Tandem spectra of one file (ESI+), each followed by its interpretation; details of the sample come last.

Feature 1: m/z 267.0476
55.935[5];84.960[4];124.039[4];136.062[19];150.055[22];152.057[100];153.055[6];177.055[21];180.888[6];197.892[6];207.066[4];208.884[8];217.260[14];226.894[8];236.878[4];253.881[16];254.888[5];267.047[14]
Ion formula C10H12NaO7+; adduct and structure open. This ion alone may not settle the call. Some main peaks are unassigned, so the spectrum may be mixed. The spectrum may be mixed. Observed at 4.6 min. Energy setting: 40.

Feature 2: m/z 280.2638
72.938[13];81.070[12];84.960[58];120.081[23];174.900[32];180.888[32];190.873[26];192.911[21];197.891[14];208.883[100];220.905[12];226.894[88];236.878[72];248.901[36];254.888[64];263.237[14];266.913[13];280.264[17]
Small ions: 81.070 C6H9+. The spectrum may be mixed. Observed at 4.6 min. Energy setting: 40.

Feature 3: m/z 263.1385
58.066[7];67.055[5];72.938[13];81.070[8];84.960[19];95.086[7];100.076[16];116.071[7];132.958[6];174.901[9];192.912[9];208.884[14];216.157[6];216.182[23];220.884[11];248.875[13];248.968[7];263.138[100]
Small ions: 116.071 C5H10NO2+, 100.076 C5H10NO+, 95.086 C7H11+, 81.070 C6H9+, 67.055 C5H7+, 58.066 C3H8N+. The spectrum may be mixed. Observed at 4.6 min. Energy setting: 40.

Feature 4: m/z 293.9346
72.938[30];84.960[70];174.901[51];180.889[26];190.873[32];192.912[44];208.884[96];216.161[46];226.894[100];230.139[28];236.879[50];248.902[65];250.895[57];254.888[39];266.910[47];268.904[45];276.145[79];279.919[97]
Likely inorganic or metal-containing ion. Confidence 0.80. Observed at 4.6 min. Energy setting: 40.

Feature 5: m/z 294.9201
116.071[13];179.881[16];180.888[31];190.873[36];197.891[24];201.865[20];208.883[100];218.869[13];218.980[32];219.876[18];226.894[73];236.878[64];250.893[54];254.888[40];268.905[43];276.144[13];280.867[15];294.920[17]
Likely inorganic or metal-containing ion. Confidence 0.80. Observed at 4.6 min. Energy setting: 40.

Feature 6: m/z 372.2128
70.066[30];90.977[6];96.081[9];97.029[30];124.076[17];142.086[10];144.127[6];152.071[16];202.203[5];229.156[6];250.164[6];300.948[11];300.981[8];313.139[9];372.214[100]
Best ion formula, uncertain: C17H30N3O6+. Confidence 0.61. Observed at 4.6 min. Energy setting: 40.
Ranked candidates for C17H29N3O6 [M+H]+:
Propioxatin A, CCCC(CC(=O)NO)C(=O)N1CCCC1C(=O)NC(C(=O)O)C(C)C, p=16%
other, p=84%
Fragment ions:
372.214 = precursor
313.139 = C14H21N2O6+ (C3H9N lost)
229.156 = C11H21N2O3+ (C6H9NO3 lost)
152.071 = C8H10NO2+
142.086 = C7H12NO2+
124.076 = C7H10NO+
97.029 = C5H5O2+
96.081 = C6H10N+
70.066 = C4H8N+

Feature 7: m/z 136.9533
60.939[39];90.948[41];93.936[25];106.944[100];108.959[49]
Likely inorganic or metal-containing ion. Confidence 0.80. The spectrum may be mixed. Observed at 4.6 min. Energy setting: 40.

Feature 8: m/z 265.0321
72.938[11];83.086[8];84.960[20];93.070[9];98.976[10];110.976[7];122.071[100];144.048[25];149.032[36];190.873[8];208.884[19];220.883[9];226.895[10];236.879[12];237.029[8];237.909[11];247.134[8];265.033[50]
Ion formula C10H10NaO7+; adduct and structure open. This ion alone may not settle the call. The spectrum may be mixed. Observed at 4.6 min. Energy setting: 40.

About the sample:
Species: Triticum aestivum
MS platform: Thermo Q Exactive HF-X Orbitrap
Method: positive polarity, C18
Extract: 80% methanol
Material: grain
Strain: Zhengmai 7698
This injection: cultivar: ZM7698; chromatography: Reversed phase; Thermo Hypersil GOLD C18 (100 x 2.1mm, 1.9um)
Dataset: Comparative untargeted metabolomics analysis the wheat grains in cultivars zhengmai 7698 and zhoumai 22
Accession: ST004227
